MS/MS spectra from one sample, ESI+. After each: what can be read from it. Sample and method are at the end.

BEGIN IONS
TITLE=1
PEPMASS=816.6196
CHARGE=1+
184.0432 999
675.5585 662 C41H76N2O3P+
758.5557 538 C41H79N2O8P+•
631.6085 345
781.4833 238
550.4327 174 C28H61N3O5P+
757.6036 152
674.6928 140
504.4360 81 C27H58N3O5+
502.3120 72
773.5853 69
799.6717 64
798.6350 50
505.4299 41
506.3510 28
503.4431 27
517.3566 21
662.9207 19
526.4542 17
760.5511 15
491.1907 13
478.4058 12
632.5001 11
309.2450 11
756.3696 11
527.4365 11
423.3569 11
END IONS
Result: Best ion formula, uncertain: C44H87N3O8P+. This ion alone may not settle the call. Retention time: 19.1 min.

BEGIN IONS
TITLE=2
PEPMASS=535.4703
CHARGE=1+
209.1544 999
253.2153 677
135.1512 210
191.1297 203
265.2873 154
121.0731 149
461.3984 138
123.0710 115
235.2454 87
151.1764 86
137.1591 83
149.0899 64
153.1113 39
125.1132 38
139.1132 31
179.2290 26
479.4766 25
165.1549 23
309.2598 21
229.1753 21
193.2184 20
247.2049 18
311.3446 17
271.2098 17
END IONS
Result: The ion is C34H63O4+. A better scan would help confirm this. Retention time: 17.9 min.

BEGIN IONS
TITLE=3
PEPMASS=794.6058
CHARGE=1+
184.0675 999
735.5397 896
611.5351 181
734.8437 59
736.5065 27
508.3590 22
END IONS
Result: The ion is C46H85NO7P+. A better scan would help confirm this. Some main peaks are unassigned, so the spectrum may be mixed. Retention time: 19.9 min.

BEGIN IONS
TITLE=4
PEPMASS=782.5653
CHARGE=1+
723.5170 999 C41H74NO7P+•
184.0978 727
722.5115 339 C41H73NO7P+ loss of C3H8O
599.4941 253
598.5944 70
721.4858 26
724.1456 23
526.4393 18
782.5551 15
577.5120 14
544.4312 14
166.1981 12
END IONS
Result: Best ion formula, uncertain: C44H81NO8P+. A better scan would help confirm this. Retention time: 18.9 min.

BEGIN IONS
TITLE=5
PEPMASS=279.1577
149.0229 999 C8H5O3+
144.9525 18
219.0586 18
END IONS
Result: Ion C16H23O4+, likely [M+H]+ of C16H22O4; structure open. Class: Benzene and substituted derivatives. Retention time: 18.2 min.
Structure candidates for C16H22O4 [M+H]+, most likely first: 0.27 Dibutyl phthalate, CCCCOC(=O)c1ccccc1C(=O)OCCCC; 0.06 Diisobutyl phthalate, CC(C)COC(=O)c1ccccc1C(=O)OCC(C)C; 0.05 Octyl hydrogen phthalate, CCCCCCCCOC(=O)c1ccccc1C(=O)O; 0.62 something else

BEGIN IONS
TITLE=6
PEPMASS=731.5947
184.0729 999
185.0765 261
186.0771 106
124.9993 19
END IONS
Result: Tentatively the lipid SM 36:2;O2 (C41H81N2O6P, [M+H]+). The selected precursor is its M+2 isotope peak. Retention time: 18.4 min.

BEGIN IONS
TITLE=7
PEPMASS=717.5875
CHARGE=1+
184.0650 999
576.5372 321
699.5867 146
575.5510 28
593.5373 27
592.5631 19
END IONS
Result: Best ion formula, uncertain: C40H82N2O6P+. Retention time: 19.2 min.

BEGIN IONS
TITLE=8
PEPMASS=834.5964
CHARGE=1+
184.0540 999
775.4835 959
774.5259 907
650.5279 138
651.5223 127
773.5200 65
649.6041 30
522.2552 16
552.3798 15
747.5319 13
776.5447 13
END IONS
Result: Best ion formula, uncertain: C48H85NO8P+. A better scan would help confirm this. Retention time: 19.6 min.

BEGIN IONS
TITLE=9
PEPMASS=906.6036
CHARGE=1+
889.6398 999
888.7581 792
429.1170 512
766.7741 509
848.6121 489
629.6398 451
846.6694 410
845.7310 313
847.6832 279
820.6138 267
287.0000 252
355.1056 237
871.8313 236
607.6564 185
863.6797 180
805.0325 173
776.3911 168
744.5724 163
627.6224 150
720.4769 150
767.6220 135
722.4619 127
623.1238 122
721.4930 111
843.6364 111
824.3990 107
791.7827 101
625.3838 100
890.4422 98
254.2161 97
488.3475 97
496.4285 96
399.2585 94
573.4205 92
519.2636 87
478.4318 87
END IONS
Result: Best ion formula, uncertain: C47H89NO13P+. Retention time: 17.9 min.

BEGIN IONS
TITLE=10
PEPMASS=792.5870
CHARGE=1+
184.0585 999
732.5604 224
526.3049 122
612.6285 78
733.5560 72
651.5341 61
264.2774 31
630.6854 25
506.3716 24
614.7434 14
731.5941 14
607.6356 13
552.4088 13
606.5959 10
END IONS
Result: Best ion formula, uncertain: C46H83NO7P+. A better scan would help confirm this. Retention time: 19.8 min.

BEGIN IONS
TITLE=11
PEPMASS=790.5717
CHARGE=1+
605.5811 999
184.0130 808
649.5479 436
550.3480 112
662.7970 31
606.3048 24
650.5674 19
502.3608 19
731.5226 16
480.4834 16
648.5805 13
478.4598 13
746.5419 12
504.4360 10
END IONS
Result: Best ion formula, uncertain: C46H81NO7P+. A better scan would help confirm this. Retention time: 19.1 min.

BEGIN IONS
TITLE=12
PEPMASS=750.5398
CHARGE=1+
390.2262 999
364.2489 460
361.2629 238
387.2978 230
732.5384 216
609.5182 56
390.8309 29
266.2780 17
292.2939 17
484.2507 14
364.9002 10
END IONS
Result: Best ion formula, uncertain: C43H77NO7P+. A better scan would help confirm this. Retention time: 20.1 min.

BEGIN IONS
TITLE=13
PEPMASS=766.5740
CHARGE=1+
184.0851 999
625.5646 473 C39H78O3P+
526.3772 113 C30H55O5P+•
480.3720 25
END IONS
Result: Best ion formula, uncertain: C44H81NO7P+. A better scan would help confirm this. Retention time: 19.5 min.

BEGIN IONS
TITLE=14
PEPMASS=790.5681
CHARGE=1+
731.4981 999 C41H73NaO7P+ loss of C3H9N
607.5054 707
146.9816 447 C2H5NaO4P+
585.5238 258 C39H69O3+
790.5699 66 C44H82NNaO7P+ precursor
184.0730 51
605.5509 37
648.5044 17
401.2417 15
464.3494 13
649.5106 10
164.0082 10
END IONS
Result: Ion C44H82NNaO7P+, likely [M+Na]+ of C44H82NO7P; structure open. Class: Glycerophospholipids. Retention time: 19.9 min.

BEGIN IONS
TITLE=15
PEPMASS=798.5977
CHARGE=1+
184.0385 999 C11H6NO2+
673.5340 330
674.5498 294
739.5591 32
510.4627 20
185.0918 16
754.5571 13
186.1397 12
755.6116 11
528.4113 10
762.4689 10
END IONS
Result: Best ion formula, uncertain: C45H85NO8P+. Retention time: 20.1 min.

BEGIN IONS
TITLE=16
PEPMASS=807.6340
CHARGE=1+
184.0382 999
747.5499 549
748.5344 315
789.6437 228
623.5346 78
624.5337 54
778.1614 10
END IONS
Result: Best ion formula, uncertain: C47H88N2O6P+. A better scan would help confirm this. Retention time: 19.9 min.

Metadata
Species: Homo sapiens
Instrument: LTQ Velos ETD
Material: blood plasma
Clinical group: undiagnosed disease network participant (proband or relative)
Method: LC-MS/MS lipidomics positive mode
Data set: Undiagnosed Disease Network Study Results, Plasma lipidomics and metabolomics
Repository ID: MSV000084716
